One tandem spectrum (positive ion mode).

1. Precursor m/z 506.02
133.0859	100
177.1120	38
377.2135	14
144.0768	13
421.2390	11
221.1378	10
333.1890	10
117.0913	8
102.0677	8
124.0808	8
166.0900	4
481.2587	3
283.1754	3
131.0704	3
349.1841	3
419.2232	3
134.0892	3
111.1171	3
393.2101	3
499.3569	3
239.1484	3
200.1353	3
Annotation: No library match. Formula: undetermined. By mass alone: 144.0768 C5H10N3O2+, 133.0859 C6H13O3+, 117.0913 C6H13O2+. tR 7.3 min.

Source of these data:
The study covers: Homo sapiens, Felis catus
Instrument: qExactive
Method: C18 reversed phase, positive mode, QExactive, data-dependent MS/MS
Extract: 70% methanol swab extract
Study: Fermentation Festival Samples GNPS
Repository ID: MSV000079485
